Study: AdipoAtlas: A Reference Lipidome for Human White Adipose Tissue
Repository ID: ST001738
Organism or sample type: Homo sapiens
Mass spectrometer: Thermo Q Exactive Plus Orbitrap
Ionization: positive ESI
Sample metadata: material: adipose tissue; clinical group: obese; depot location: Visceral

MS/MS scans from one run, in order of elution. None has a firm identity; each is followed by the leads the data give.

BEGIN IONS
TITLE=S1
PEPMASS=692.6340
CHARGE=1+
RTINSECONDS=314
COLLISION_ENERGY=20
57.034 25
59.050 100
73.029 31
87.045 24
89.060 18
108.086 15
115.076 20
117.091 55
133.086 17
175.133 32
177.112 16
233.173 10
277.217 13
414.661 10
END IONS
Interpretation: Tentative composition C47H82NO2+.
Chance of each structure for C47H78O2 [M+NH4]+: CCCCCC=CCC=CCC=CCCCCC(=O)OC1CCC2(C)C(=CCC3C2CCC2(C)C(C(C)CCC(CC)C(C)C)CCC32)C1: 6%; CCCCCC=CCC=CCC=CCC=CCCCC(=O)OC1CCC2(C)C(CCC3C2CCC2(C)C(C(C)CCCC(C)C)CCC32)C1: 5%; none of these: 89%
Peak formulas, by exact mass: m/z 277.217 C18H29O2+; m/z 117.091 C6H13O2+; m/z 115.076 C6H11O2+; m/z 87.045 C4H7O2+; m/z 73.029 C3H5O2+; m/z 59.050 C3H7O+; m/z 57.034 C3H5O+

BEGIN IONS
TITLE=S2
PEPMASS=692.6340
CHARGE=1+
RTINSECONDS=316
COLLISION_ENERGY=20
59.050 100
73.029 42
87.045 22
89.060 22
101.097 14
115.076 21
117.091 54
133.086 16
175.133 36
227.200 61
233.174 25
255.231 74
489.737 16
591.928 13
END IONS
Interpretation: Tentative composition C47H82NO2+.
Chance of each structure for C47H78O2 [M+NH4]+: CCCCCC=CCC=CCC=CCC=CCCCC(=O)OC1CCC2(C)C(CCC3C2CCC2(C)C(C(C)CCCC(C)C)CCC32)C1: 16%; CCC=CCC=CCC=CCCCCCCCCC(=O)OC1CCC2(C)C(=CCC3C2CCC2(C)C(C(C)CCC(C)C(C)C)CCC32)C1: 11%; CCCCCC=CCC=CCC=CCCCCC(=O)OC1CCC2(C)C(=CCC3C2CCC2(C)C(C(C)CCC(CC)C(C)C)CCC32)C1: 10%; none of these: 63%
Peak formulas, by exact mass: m/z 255.231 C16H31O2+; m/z 227.200 C14H27O2+; m/z 117.091 C6H13O2+; m/z 115.076 C6H11O2+; m/z 101.097 C6H13O+; m/z 87.045 C4H7O2+; m/z 73.029 C3H5O2+; m/z 59.050 C3H7O+

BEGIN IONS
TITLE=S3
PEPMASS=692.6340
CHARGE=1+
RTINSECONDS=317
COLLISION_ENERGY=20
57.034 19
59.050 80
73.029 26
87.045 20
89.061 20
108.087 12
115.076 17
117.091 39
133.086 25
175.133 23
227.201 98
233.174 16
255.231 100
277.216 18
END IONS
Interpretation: Tentative composition C47H82NO2+.
Chance of each structure for C47H78O2 [M+NH4]+: CCCCCC=CCC=CCC=CCC=CCCCC(=O)OC1CCC2(C)C(CCC3C2CCC2(C)C(C(C)CCCC(C)C)CCC32)C1: 16%; CCC=CCC=CCC=CCCCCCCCCC(=O)OC1CCC2(C)C(=CCC3C2CCC2(C)C(C(C)CCC(C)C(C)C)CCC32)C1: 11%; CCCCCC=CCC=CCC=CCCCCC(=O)OC1CCC2(C)C(=CCC3C2CCC2(C)C(C(C)CCC(CC)C(C)C)CCC32)C1: 10%; none of these: 63%
Peak formulas, by exact mass: m/z 277.216 C18H29O2+; m/z 255.231 C16H31O2+; m/z 227.201 C14H27O2+; m/z 117.091 C6H13O2+; m/z 115.076 C6H11O2+; m/z 87.045 C4H7O2+; m/z 73.029 C3H5O2+; m/z 59.050 C3H7O+; m/z 57.034 C3H5O+

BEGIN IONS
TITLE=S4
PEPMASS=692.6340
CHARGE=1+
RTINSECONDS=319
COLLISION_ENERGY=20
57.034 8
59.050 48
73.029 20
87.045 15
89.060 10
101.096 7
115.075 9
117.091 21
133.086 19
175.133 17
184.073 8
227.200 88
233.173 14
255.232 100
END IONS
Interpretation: Tentative composition C47H82NO2+.
Chance of each structure for C47H78O2 [M+NH4]+: CCCCCC=CCC=CCC=CCC=CCCCC(=O)OC1CCC2(C)C(CCC3C2CCC2(C)C(C(C)CCCC(C)C)CCC32)C1: 16%; CCC=CCC=CCC=CCCCCCCCCC(=O)OC1CCC2(C)C(=CCC3C2CCC2(C)C(C(C)CCC(C)C(C)C)CCC32)C1: 11%; CCCCCC=CCC=CCC=CCCCCC(=O)OC1CCC2(C)C(=CCC3C2CCC2(C)C(C(C)CCC(CC)C(C)C)CCC32)C1: 10%; none of these: 63%
Peak formulas, by exact mass: m/z 255.232 C16H31O2+; m/z 227.200 C14H27O2+; m/z 117.091 C6H13O2+; m/z 115.075 C6H11O2+; m/z 101.096 C6H13O+; m/z 87.045 C4H7O2+; m/z 73.029 C3H5O2+; m/z 59.050 C3H7O+; m/z 57.034 C3H5O+

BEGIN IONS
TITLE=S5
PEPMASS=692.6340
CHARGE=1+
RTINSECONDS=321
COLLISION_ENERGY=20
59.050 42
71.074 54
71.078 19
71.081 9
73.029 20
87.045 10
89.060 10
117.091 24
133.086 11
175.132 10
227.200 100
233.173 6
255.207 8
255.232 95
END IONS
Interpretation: Tentative composition C47H82NO2+.
Peak formulas, by exact mass: m/z 255.232 C16H31O2+; m/z 227.200 C14H27O2+; m/z 117.091 C6H13O2+; m/z 87.045 C4H7O2+; m/z 73.029 C3H5O2+; m/z 59.050 C3H7O+

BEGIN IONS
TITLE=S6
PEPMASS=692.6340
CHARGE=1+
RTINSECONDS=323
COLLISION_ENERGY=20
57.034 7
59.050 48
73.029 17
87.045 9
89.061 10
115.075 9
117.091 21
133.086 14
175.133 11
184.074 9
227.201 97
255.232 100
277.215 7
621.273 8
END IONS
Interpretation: Tentative composition C47H82NO2+.
Chance of each structure for C47H78O2 [M+NH4]+: CCCCCC=CCC=CCC=CCC=CCCCC(=O)OC1CCC2(C)C(CCC3C2CCC2(C)C(C(C)CCCC(C)C)CCC32)C1: 16%; CCC=CCC=CCC=CCCCCCCCCC(=O)OC1CCC2(C)C(=CCC3C2CCC2(C)C(C(C)CCC(C)C(C)C)CCC32)C1: 11%; CCCCCC=CCC=CCC=CCCCCC(=O)OC1CCC2(C)C(=CCC3C2CCC2(C)C(C(C)CCC(CC)C(C)C)CCC32)C1: 10%; none of these: 63%
Peak formulas, by exact mass: m/z 277.215 C18H29O2+; m/z 255.232 C16H31O2+; m/z 227.201 C14H27O2+; m/z 117.091 C6H13O2+; m/z 115.075 C6H11O2+; m/z 87.045 C4H7O2+; m/z 73.029 C3H5O2+; m/z 59.050 C3H7O+; m/z 57.034 C3H5O+

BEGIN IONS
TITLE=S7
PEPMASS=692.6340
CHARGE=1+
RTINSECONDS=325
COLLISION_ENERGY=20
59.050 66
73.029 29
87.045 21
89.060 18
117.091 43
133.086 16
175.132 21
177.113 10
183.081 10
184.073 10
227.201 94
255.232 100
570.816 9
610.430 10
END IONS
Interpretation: Tentative composition C47H82NO2+.
Chance of each structure for C47H78O2 [M+NH4]+: CCCCCC=CCC=CCC=CCC=CCCCC(=O)OC1CCC2(C)C(CCC3C2CCC2(C)C(C(C)CCCC(C)C)CCC32)C1: 16%; CCC=CCC=CCC=CCCCCCCCCC(=O)OC1CCC2(C)C(=CCC3C2CCC2(C)C(C(C)CCC(C)C(C)C)CCC32)C1: 11%; CCCCCC=CCC=CCC=CCCCCC(=O)OC1CCC2(C)C(=CCC3C2CCC2(C)C(C(C)CCC(CC)C(C)C)CCC32)C1: 10%; none of these: 63%
Peak formulas, by exact mass: m/z 255.232 C16H31O2+; m/z 227.201 C14H27O2+; m/z 183.081 C13H11O+; m/z 117.091 C6H13O2+; m/z 87.045 C4H7O2+; m/z 73.029 C3H5O2+; m/z 59.050 C3H7O+

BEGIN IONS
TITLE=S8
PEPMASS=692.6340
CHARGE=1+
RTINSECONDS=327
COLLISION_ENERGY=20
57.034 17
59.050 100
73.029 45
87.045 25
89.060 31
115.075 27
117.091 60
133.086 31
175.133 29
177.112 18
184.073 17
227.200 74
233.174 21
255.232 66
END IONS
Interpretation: Tentative composition C47H82NO2+.
Chance of each structure for C47H78O2 [M+NH4]+: CCCCCC=CCC=CCC=CCC=CCCCC(=O)OC1CCC2(C)C(CCC3C2CCC2(C)C(C(C)CCCC(C)C)CCC32)C1: 16%; CCC=CCC=CCC=CCCCCCCCCC(=O)OC1CCC2(C)C(=CCC3C2CCC2(C)C(C(C)CCC(C)C(C)C)CCC32)C1: 11%; CCCCCC=CCC=CCC=CCCCCC(=O)OC1CCC2(C)C(=CCC3C2CCC2(C)C(C(C)CCC(CC)C(C)C)CCC32)C1: 10%; none of these: 63%
Peak formulas, by exact mass: m/z 255.232 C16H31O2+; m/z 227.200 C14H27O2+; m/z 117.091 C6H13O2+; m/z 115.075 C6H11O2+; m/z 87.045 C4H7O2+; m/z 73.029 C3H5O2+; m/z 59.050 C3H7O+; m/z 57.034 C3H5O+

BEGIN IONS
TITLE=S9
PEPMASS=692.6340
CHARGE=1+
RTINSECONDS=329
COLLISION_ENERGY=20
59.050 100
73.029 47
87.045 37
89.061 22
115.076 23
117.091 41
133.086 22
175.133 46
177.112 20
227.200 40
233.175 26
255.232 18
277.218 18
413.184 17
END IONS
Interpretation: Tentative composition C47H82NO2+.
Chance of each structure for C47H78O2 [M+NH4]+: CCCCCC=CCC=CCC=CCCCCC(=O)OC1CCC2(C)C(=CCC3C2CCC2(C)C(C(C)CCC(CC)C(C)C)CCC32)C1: 6%; CCCCCC=CCC=CCC=CCC=CCCCC(=O)OC1CCC2(C)C(CCC3C2CCC2(C)C(C(C)CCCC(C)C)CCC32)C1: 5%; none of these: 89%
Peak formulas, by exact mass: m/z 277.218 C18H29O2+; m/z 255.232 C16H31O2+; m/z 227.200 C14H27O2+; m/z 117.091 C6H13O2+; m/z 115.076 C6H11O2+; m/z 87.045 C4H7O2+; m/z 73.029 C3H5O2+; m/z 59.050 C3H7O+

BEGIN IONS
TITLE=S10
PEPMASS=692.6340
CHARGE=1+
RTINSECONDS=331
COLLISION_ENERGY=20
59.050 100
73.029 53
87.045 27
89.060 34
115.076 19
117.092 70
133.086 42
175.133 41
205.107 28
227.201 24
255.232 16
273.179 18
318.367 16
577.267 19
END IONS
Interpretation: Tentative composition C47H82NO2+.
Chance of each structure for C47H78O2 [M+NH4]+: CCCCCC=CCC=CCC=CCCCCC(=O)OC1CCC2(C)C(=CCC3C2CCC2(C)C(C(C)CCC(CC)C(C)C)CCC32)C1: 6%; CCCCCC=CCC=CCC=CCC=CCCCC(=O)OC1CCC2(C)C(CCC3C2CCC2(C)C(C(C)CCCC(C)C)CCC32)C1: 5%; none of these: 89%
Peak formulas, by exact mass: m/z 255.232 C16H31O2+; m/z 227.201 C14H27O2+; m/z 117.092 C6H13O2+; m/z 115.076 C6H11O2+; m/z 87.045 C4H7O2+; m/z 73.029 C3H5O2+; m/z 59.050 C3H7O+

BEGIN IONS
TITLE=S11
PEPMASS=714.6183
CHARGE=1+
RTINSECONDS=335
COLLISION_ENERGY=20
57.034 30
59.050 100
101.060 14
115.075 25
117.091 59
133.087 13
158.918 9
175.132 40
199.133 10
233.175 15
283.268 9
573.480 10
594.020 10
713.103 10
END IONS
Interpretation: Tentative composition C47H81NNaO2+. Another ion of the same compound would help confirm this.
Peak formulas, by exact mass: m/z 117.091 C6H13O2+; m/z 115.075 C6H11O2+; m/z 101.060 C5H9O2+; m/z 59.050 C3H7O+; m/z 57.034 C3H5O+

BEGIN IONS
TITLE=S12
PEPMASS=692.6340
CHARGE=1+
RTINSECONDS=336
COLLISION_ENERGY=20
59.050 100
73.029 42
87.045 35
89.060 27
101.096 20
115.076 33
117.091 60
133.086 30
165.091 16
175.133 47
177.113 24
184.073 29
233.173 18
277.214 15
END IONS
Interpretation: Tentative composition C47H82NO2+.
Chance of each structure for C47H78O2 [M+NH4]+: CCCCCC=CCC=CCC=CCCCCC(=O)OC1CCC2(C)C(=CCC3C2CCC2(C)C(C(C)CCC(CC)C(C)C)CCC32)C1: 6%; CCCCCC=CCC=CCC=CCC=CCCCC(=O)OC1CCC2(C)C(CCC3C2CCC2(C)C(C(C)CCCC(C)C)CCC32)C1: 5%; none of these: 89%
Peak formulas, by exact mass: m/z 277.214 C18H29O2+; m/z 165.091 C10H13O2+; m/z 117.091 C6H13O2+; m/z 115.076 C6H11O2+; m/z 101.096 C6H13O+; m/z 87.045 C4H7O2+; m/z 73.029 C3H5O2+; m/z 59.050 C3H7O+

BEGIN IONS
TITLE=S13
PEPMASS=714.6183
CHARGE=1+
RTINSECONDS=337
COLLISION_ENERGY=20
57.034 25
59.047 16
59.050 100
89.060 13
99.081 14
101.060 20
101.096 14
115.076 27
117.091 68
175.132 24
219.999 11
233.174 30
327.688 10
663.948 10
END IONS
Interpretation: Tentative composition C47H81NNaO2+. Another ion of the same compound would help confirm this.
Peak formulas, by exact mass: m/z 117.091 C6H13O2+; m/z 115.076 C6H11O2+; m/z 101.096 C6H13O+; m/z 101.060 C5H9O2+; m/z 99.081 C6H11O+; m/z 59.050 C3H7O+; m/z 57.034 C3H5O+

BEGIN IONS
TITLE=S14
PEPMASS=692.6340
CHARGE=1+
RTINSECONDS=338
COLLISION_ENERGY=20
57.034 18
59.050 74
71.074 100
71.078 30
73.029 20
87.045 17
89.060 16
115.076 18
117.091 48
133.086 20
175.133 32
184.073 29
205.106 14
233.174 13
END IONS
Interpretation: Tentative composition C47H82NO2+.
Peak formulas, by exact mass: m/z 117.091 C6H13O2+; m/z 115.076 C6H11O2+; m/z 87.045 C4H7O2+; m/z 73.029 C3H5O2+; m/z 59.050 C3H7O+; m/z 57.034 C3H5O+

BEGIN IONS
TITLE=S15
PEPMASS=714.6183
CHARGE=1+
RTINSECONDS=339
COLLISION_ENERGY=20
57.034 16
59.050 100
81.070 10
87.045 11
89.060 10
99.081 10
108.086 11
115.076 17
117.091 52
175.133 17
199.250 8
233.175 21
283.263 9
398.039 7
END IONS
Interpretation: Tentative composition C47H81NNaO2+. Another ion of the same compound would help confirm this.
Peak formulas, by exact mass: m/z 283.263 C18H35O2+; m/z 117.091 C6H13O2+; m/z 115.076 C6H11O2+; m/z 99.081 C6H11O+; m/z 87.045 C4H7O2+; m/z 81.070 C6H9+; m/z 59.050 C3H7O+; m/z 57.034 C3H5O+

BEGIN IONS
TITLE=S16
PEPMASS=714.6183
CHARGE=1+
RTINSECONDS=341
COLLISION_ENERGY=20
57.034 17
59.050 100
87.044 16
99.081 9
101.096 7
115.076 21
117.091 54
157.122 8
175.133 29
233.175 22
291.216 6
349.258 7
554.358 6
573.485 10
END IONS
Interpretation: Tentative composition C47H81NNaO2+. Another ion of the same compound would help confirm this.
Peak formulas, by exact mass: m/z 157.122 C9H17O2+; m/z 117.091 C6H13O2+; m/z 115.076 C6H11O2+; m/z 101.096 C6H13O+; m/z 99.081 C6H11O+; m/z 87.044 C4H7O2+; m/z 59.050 C3H7O+; m/z 57.034 C3H5O+

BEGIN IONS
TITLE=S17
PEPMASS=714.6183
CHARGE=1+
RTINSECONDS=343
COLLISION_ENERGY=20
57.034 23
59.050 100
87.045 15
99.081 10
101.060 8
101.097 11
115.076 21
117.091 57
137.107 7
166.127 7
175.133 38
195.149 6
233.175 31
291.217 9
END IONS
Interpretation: Tentative composition C47H81NNaO2+. Another ion of the same compound would help confirm this.
Peak formulas, by exact mass: m/z 117.091 C6H13O2+; m/z 115.076 C6H11O2+; m/z 101.097 C6H13O+; m/z 101.060 C5H9O2+; m/z 99.081 C6H11O+; m/z 87.045 C4H7O2+; m/z 59.050 C3H7O+; m/z 57.034 C3H5O+

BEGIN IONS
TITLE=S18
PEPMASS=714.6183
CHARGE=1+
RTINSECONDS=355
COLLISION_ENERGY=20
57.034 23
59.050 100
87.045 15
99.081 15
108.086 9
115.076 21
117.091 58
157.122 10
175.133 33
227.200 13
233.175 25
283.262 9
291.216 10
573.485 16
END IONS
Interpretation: Tentative composition C47H81NNaO2+. Another ion of the same compound would help confirm this.
Peak formulas, by exact mass: m/z 283.262 C18H35O2+; m/z 227.200 C14H27O2+; m/z 157.122 C9H17O2+; m/z 117.091 C6H13O2+; m/z 115.076 C6H11O2+; m/z 99.081 C6H11O+; m/z 87.045 C4H7O2+; m/z 59.050 C3H7O+; m/z 57.034 C3H5O+

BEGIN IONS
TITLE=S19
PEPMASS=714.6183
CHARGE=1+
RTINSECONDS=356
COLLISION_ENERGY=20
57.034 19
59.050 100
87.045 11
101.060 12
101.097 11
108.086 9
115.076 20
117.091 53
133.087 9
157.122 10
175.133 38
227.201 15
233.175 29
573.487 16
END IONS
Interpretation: Tentative composition C47H81NNaO2+. Another ion of the same compound would help confirm this.
Peak formulas, by exact mass: m/z 227.201 C14H27O2+; m/z 157.122 C9H17O2+; m/z 117.091 C6H13O2+; m/z 115.076 C6H11O2+; m/z 101.097 C6H13O+; m/z 101.060 C5H9O2+; m/z 87.045 C4H7O2+; m/z 59.050 C3H7O+; m/z 57.034 C3H5O+

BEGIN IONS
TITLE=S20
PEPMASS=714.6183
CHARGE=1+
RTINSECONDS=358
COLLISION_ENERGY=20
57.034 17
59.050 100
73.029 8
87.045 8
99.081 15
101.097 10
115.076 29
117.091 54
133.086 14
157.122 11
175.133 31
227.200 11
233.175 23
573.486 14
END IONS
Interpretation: Tentative composition C47H81NNaO2+. Another ion of the same compound would help confirm this.
Peak formulas, by exact mass: m/z 227.200 C14H27O2+; m/z 157.122 C9H17O2+; m/z 117.091 C6H13O2+; m/z 115.076 C6H11O2+; m/z 101.097 C6H13O+; m/z 99.081 C6H11O+; m/z 87.045 C4H7O2+; m/z 73.029 C3H5O2+; m/z 59.050 C3H7O+; m/z 57.034 C3H5O+

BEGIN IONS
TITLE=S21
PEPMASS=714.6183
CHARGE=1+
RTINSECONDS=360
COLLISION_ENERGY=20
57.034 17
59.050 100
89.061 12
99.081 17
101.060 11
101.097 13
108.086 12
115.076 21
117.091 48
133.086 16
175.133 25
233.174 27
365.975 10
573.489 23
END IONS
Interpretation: Tentative composition C47H81NNaO2+. Another ion of the same compound would help confirm this.
Peak formulas, by exact mass: m/z 117.091 C6H13O2+; m/z 115.076 C6H11O2+; m/z 101.097 C6H13O+; m/z 101.060 C5H9O2+; m/z 99.081 C6H11O+; m/z 59.050 C3H7O+; m/z 57.034 C3H5O+

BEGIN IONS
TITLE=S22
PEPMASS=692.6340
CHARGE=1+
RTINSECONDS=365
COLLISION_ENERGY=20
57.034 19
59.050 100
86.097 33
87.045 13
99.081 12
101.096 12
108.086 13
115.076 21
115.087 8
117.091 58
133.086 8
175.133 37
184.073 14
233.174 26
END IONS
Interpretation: Tentative composition C47H82NO2+. This scan alone may not settle the call.
Peak formulas, by exact mass: m/z 117.091 C6H13O2+; m/z 115.076 C6H11O2+; m/z 101.096 C6H13O+; m/z 99.081 C6H11O+; m/z 87.045 C4H7O2+; m/z 59.050 C3H7O+; m/z 57.034 C3H5O+

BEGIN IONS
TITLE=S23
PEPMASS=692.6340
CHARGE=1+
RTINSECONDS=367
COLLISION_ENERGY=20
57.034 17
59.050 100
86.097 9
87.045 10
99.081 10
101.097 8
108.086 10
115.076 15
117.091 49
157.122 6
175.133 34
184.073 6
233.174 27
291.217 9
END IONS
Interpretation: Tentative composition C47H82NO2+. This scan alone may not settle the call.
Peak formulas, by exact mass: m/z 157.122 C9H17O2+; m/z 117.091 C6H13O2+; m/z 115.076 C6H11O2+; m/z 101.097 C6H13O+; m/z 99.081 C6H11O+; m/z 87.045 C4H7O2+; m/z 59.050 C3H7O+; m/z 57.034 C3H5O+

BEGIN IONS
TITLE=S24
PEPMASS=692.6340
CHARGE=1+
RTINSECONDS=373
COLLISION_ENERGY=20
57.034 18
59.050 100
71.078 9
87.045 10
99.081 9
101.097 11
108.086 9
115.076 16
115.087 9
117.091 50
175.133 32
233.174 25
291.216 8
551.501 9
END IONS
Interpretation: Tentative composition C47H82NO2+. The call may need more than this one scan.
Chance of each structure for C47H78O2 [M+NH4]+: CCCCCC=CCC=CCC=CCC=CCCCC(=O)OC1CCC2(C)C(CCC3C2CCC2(C)C(C(C)CCCC(C)C)CCC32)C1: 20%; CCCCCC=CCC=CCC=CCCCCC(=O)OC1CCC2(C)C(=CCC3C2CCC2(C)C(C(C)CCC(CC)C(C)C)CCC32)C1: 3%; CCC=CCC=CCC=CCCCCCCCCC(=O)OC1CCC2(C)C(=CCC3C2CCC2(C)C(C(C)CCC(C)C(C)C)CCC32)C1: 3%; none of these: 74%
Peak formulas, by exact mass: m/z 117.091 C6H13O2+; m/z 115.076 C6H11O2+; m/z 101.097 C6H13O+; m/z 99.081 C6H11O+; m/z 87.045 C4H7O2+; m/z 59.050 C3H7O+; m/z 57.034 C3H5O+

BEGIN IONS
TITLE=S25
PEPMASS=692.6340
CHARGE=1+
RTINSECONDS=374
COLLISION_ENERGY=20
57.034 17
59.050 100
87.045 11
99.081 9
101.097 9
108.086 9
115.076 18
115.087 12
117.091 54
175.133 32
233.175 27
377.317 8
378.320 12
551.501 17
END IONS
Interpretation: Tentative composition C47H82NO2+. The call may need more than this one scan.
Peak formulas, by exact mass: m/z 377.317 C28H41+; m/z 117.091 C6H13O2+; m/z 115.076 C6H11O2+; m/z 101.097 C6H13O+; m/z 99.081 C6H11O+; m/z 87.045 C4H7O2+; m/z 59.050 C3H7O+; m/z 57.034 C3H5O+

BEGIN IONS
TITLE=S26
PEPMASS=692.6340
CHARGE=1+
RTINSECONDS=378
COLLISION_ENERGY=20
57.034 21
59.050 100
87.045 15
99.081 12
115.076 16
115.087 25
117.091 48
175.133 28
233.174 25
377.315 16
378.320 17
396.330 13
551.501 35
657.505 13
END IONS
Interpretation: Tentative composition C47H82NO2+. The call may need more than this one scan.
Peak formulas, by exact mass: m/z 396.330 C27H42NO+; m/z 117.091 C6H13O2+; m/z 115.076 C6H11O2+; m/z 99.081 C6H11O+; m/z 87.045 C4H7O2+; m/z 59.050 C3H7O+; m/z 57.034 C3H5O+

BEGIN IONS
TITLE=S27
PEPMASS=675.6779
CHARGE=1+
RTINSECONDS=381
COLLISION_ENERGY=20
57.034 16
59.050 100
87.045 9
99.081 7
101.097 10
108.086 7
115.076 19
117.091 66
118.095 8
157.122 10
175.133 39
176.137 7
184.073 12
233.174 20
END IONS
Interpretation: Tentative composition C44H87N2O2+. The call may need more than this one scan.
Peak formulas, by exact mass: m/z 157.122 C9H17O2+; m/z 117.091 C6H13O2+; m/z 115.076 C6H11O2+; m/z 101.097 C6H13O+; m/z 99.081 C6H11O+; m/z 87.045 C4H7O2+; m/z 59.050 C3H7O+; m/z 57.034 C3H5O+

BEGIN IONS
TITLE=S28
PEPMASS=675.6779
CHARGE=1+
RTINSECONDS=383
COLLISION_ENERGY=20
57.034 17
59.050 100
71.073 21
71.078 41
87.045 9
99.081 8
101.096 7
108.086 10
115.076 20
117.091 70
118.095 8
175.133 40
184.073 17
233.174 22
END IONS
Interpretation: Tentative composition C44H87N2O2+. The call may need more than this one scan.
Peak formulas, by exact mass: m/z 117.091 C6H13O2+; m/z 115.076 C6H11O2+; m/z 101.096 C6H13O+; m/z 99.081 C6H11O+; m/z 87.045 C4H7O2+; m/z 59.050 C3H7O+; m/z 57.034 C3H5O+

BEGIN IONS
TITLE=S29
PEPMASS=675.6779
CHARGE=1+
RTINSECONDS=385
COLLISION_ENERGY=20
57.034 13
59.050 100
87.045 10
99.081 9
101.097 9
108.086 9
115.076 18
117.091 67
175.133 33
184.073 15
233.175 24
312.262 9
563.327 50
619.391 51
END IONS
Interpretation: Tentative composition C44H87N2O2+. The call may need more than this one scan.
Peak formulas, by exact mass: m/z 117.091 C6H13O2+; m/z 115.076 C6H11O2+; m/z 101.097 C6H13O+; m/z 99.081 C6H11O+; m/z 87.045 C4H7O2+; m/z 59.050 C3H7O+; m/z 57.034 C3H5O+
